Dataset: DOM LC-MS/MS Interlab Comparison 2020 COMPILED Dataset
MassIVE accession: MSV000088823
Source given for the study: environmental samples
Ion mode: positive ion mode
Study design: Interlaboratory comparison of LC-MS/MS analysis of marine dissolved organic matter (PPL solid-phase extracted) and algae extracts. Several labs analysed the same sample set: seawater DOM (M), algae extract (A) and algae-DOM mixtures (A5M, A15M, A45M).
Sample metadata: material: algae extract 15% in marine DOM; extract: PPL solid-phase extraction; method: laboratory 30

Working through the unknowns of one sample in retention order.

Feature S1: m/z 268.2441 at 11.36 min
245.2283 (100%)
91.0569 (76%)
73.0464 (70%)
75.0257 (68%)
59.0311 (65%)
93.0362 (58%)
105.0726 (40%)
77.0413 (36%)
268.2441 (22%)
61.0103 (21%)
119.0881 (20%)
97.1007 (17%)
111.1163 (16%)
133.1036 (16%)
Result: Not annotated.

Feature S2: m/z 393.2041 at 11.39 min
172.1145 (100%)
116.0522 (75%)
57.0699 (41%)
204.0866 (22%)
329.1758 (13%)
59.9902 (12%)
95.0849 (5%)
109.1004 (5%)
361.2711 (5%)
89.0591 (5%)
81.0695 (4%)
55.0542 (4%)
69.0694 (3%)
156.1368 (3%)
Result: Ion C18H37N2OS3+, likely [M+H]+ of C18H36N2OS3; structure open.
Annotated peaks: 55.0542 = C4H7+ | 57.0699 = C4H9+ | 59.9902 = CH2NS+ | 81.0695 = C6H9+ | 95.0849 = C7H11+ | 109.1004 = C8H13+ | 116.0522 = C5H10NS+ | 172.1145 = C9H18NS+ | 204.0866 = C9H18NS2+
Candidates for C18H36N2OS3 [M+H]+, with the chance of each: CCCCN(CCCC)C(=O)SSC(=S)N(CCCC)CCCC (in silico) (0.16) | CCCCN(CCCC)C(=S)S(=O)C(=S)N(CCCC)CCCC (in silico) (0.03) | none of these (0.81)

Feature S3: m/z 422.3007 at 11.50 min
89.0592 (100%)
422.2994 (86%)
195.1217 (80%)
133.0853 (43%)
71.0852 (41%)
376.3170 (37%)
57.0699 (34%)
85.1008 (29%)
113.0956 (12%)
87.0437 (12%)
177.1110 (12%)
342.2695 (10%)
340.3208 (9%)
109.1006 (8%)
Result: Small ions: 133.0853 C6H13O3+, 113.0956 C7H13O+, 109.1006 C8H13+, 89.0592 C4H9O2+, 87.0437 C4H7O2+, 85.1008 C6H13+, 71.0852 C5H11+, 57.0699 C4H9+. Possible markers: 133.0853 (polyethylene glycol unit), 89.0592 (polyethylene glycol unit). Formula candidates: C21H45NO5P+, score 0.20.
